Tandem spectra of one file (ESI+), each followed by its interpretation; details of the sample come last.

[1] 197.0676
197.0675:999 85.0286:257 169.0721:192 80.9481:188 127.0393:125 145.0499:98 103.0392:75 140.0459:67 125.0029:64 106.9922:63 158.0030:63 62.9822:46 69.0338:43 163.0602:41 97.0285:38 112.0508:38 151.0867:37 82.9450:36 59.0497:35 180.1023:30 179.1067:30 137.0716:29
Losses from the precursor: CO to 169.0721. By mass alone: 169.0721 C6H9N4O2+, 163.0602 C6H11O5+, 145.0499 C6H9O4+, 140.0459 C5H6N3O2+, 127.0393 C6H7O3+, 112.0508 C4H6N3O+, 103.0392 C4H7O3+, 69.0338 C4H5O+, 59.0497 C3H7O+. Formula: undetermined. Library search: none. It comes off at 0.6 min.

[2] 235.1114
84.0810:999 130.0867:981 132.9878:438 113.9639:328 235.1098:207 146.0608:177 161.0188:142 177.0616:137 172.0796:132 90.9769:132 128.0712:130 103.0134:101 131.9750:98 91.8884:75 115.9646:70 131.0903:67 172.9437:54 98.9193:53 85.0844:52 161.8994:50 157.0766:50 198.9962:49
By mass alone: 130.0867 C6H12NO2+, 128.0712 C6H10NO2+, 84.0810 C5H10N+. Formula: undetermined. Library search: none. It comes off at 0.5 min.

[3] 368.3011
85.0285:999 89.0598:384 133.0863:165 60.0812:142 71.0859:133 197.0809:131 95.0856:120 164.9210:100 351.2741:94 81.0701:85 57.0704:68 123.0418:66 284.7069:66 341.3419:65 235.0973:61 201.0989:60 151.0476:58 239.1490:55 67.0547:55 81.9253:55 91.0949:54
By mass alone: 133.0863 C6H13O3+, 95.0856 C7H11+, 89.0598 C4H9O2+, 85.0285 C4H5O2+, 81.0701 C6H9+, 71.0859 C5H11+, 67.0547 C5H7+, 60.0812 C3H10N+, 57.0704 C4H9+. Formula: undetermined. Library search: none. It comes off at 4.7 min.

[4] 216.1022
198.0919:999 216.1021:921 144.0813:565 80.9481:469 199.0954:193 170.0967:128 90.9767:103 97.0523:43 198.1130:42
C13H14NO2+; most likely C13H13NO2 as [M+H]+. No structure assigned. Confidence 0.89. It comes off at 1.9 min.
Peak formulas, by exact mass: 144.0813 = C10H10N+ | 170.0967 = C12H12N+ | 198.0919 = C13H12NO+ | 216.1021 = C13H14NO2+ (precursor)

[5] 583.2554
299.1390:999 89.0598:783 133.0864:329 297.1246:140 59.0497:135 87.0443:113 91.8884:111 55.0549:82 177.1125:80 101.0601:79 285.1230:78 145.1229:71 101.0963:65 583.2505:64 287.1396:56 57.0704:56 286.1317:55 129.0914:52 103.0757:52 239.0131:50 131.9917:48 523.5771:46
C33H35N4O6+; most likely C33H34N4O6 as [M+H]+. No structure assigned. Likely class: Tetrapyrroles and derivatives. Confidence 0.84. It comes off at 4.8 min.
Peak formulas, by exact mass: 55.0549 = C4H7+ | 57.0704 = C4H9+ | 59.0497 = C3H7O+ | 87.0443 = C4H7O2+ | 101.0601 = C5H9O2+ | 101.0963 = C6H13O+ | 103.0757 = C5H11O2+ | 129.0914 = C7H13O2+ | 145.1229 = C8H17O2+ | 285.1230 = C16H17N2O3+ | 287.1396 = C16H19N2O3+ | 297.1246 = C17H17N2O3+ | 299.1390 = C17H19N2O3+ | 583.2505 = C33H35N4O6+ (precursor)

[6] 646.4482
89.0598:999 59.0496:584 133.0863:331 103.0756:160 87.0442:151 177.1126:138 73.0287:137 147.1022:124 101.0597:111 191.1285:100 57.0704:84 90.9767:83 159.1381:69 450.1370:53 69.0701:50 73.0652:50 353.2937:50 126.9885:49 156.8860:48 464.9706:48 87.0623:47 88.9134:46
By mass alone: 159.1381 C9H19O2+, 147.1022 C7H15O3+, 133.0863 C6H13O3+, 103.0756 C5H11O2+, 101.0597 C5H9O2+, 89.0598 C4H9O2+, 87.0442 C4H7O2+, 73.0652 C4H9O+, 73.0287 C3H5O2+, 69.0701 C5H9+, 59.0496 C3H7O+, 57.0704 C4H9+. Formula: undetermined. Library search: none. It comes off at 6.1 min.

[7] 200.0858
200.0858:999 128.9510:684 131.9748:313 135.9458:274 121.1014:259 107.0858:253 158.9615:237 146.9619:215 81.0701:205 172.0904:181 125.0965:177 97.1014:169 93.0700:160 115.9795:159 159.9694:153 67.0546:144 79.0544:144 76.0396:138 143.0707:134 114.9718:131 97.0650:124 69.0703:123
Losses from the precursor: CO to 172.0904. By mass alone: 125.0965 C8H13O+, 121.1014 C9H13+, 107.0858 C8H11+, 97.1014 C7H13+, 97.0650 C6H9O+, 93.0700 C7H9+, 81.0701 C6H9+, 79.0544 C6H7+, 69.0703 C5H9+, 67.0546 C5H7+. Formula: undetermined. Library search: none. It comes off at 3.2 min.

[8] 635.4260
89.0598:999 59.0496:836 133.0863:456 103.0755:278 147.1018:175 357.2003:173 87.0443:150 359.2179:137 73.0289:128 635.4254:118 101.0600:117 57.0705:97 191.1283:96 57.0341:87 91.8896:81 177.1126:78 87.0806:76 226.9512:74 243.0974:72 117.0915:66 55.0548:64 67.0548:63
By mass alone: 147.1018 C7H15O3+, 133.0863 C6H13O3+, 117.0915 C6H13O2+, 103.0755 C5H11O2+, 101.0600 C5H9O2+, 89.0598 C4H9O2+, 87.0806 C5H11O+, 87.0443 C4H7O2+, 73.0289 C3H5O2+, 67.0548 C5H7+, 59.0496 C3H7O+. Formula: undetermined. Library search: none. It comes off at 7.0 min.

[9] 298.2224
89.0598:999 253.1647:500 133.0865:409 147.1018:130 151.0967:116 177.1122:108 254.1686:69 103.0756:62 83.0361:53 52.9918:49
Best ion formula, uncertain: C13H32NO6+. Confidence 0.61. It comes off at 1.9 min.
Peak formulas, by exact mass: 89.0598 = C4H9O2+ | 103.0756 = C5H11O2+ | 133.0865 = C6H13O3+ | 147.1018 = C7H15O3+ | 151.0967 = C6H15O4+ | 253.1647 = C11H25O6+

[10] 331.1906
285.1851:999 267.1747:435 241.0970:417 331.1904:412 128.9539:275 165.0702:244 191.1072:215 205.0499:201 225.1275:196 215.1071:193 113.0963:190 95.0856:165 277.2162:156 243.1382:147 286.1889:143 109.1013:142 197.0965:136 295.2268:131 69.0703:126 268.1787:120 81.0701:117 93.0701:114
Tentatively Carnosol, CC(C)c1cc2c(c(O)c1O)C13CCCC(C)(C)C1CC2OC3=O (C20H26O4, [M+H]+). Confidence 0.66. It comes off at 4.2 min.
Peak formulas, by exact mass: 69.0703 = C5H9+ | 81.0701 = C6H9+ | 93.0701 = C7H9+ | 95.0856 = C7H11+ | 109.1013 = C8H13+ | 113.0963 = C7H13O+ | 165.0702 = C13H9+ | 191.1072 = C12H15O2+ | 197.0965 = C14H13O+ | 205.0499 = C11H9O4+ | 215.1071 = C14H15O2+ | 225.1275 = C16H17O+ | 243.1382 = C16H19O2+ | 267.1747 = C19H23O+ | 285.1851 = C19H25O2+ | 331.1904 = C20H27O4+ (precursor)
Candidates for C20H26O4 [M+H]+, with the chance of each: Carnosol, CC(C)c1cc2c(c(O)c1O)C13CCCC(C)(C)C1CC2OC3=O (66%) | CC(C)C1=CC(=O)C2=C(CCC3C(C)(C(=O)O)CCCC23C)C1=O (5%) | CC(C)c1cc(O)c2c(c1O)C1CC3C(C)(C)CCCC23C(=O)O1 (5%) | other (24%)

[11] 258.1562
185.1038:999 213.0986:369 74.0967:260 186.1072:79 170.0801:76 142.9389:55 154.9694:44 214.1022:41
Losses from the precursor: C2H7N to 213.0986. By mass alone: 74.0967 C4H12N+. Formula: undetermined. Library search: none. It comes off at 0.7 min.

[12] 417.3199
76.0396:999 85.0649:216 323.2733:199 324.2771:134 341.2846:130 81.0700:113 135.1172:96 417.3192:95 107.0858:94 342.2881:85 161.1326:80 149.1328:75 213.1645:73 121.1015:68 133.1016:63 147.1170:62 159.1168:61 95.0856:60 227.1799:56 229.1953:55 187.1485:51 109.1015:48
By mass alone: 161.1326 C12H17+, 159.1168 C12H15+, 149.1328 C11H17+, 147.1170 C11H15+, 135.1172 C10H15+, 133.1016 C10H13+, 121.1015 C9H13+, 107.0858 C8H11+, 95.0856 C7H11+, 85.0649 C5H9O+, 81.0700 C6H9+, 76.0396 C2H6NO2+. Formula: undetermined. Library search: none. It comes off at 4.3 min.

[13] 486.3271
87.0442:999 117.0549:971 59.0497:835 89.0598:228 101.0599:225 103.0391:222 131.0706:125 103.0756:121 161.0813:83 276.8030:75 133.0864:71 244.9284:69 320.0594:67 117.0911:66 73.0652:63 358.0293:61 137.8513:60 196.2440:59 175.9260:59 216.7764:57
By mass alone: 161.0813 C7H13O4+, 133.0864 C6H13O3+, 131.0706 C6H11O3+, 117.0911 C6H13O2+, 117.0549 C5H9O3+, 103.0756 C5H11O2+, 103.0391 C4H7O3+, 101.0599 C5H9O2+, 89.0598 C4H9O2+, 87.0442 C4H7O2+, 73.0652 C4H9O+, 59.0497 C3H7O+. Formula candidates: C22H48NO10+, score 0.44. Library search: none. It comes off at 3.5 min.

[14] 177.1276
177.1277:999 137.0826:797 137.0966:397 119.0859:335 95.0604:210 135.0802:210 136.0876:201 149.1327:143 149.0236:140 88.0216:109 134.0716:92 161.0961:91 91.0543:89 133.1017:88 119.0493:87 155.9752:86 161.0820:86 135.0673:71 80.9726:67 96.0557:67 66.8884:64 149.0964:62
Composition C12H17O+; not identified further. A better scan would help confirm this. Confidence 0.96. It comes off at 6.6 min.
Peak formulas, by exact mass: 91.0543 = C7H7+ | 119.0493 = C8H7O+ | 119.0859 = C9H11+ | 133.1017 = C10H13+ | 135.0802 = C9H11O+ | 136.0876 = C9H12O+• | 137.0966 = C9H13O+ | 149.0964 = C10H13O+ | 149.1327 = C11H17+ | 161.0961 = C11H13O+ | 177.1277 = C12H17O+ (precursor)

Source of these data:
Species: Homo sapiens
MS platform: Q Exactive
Study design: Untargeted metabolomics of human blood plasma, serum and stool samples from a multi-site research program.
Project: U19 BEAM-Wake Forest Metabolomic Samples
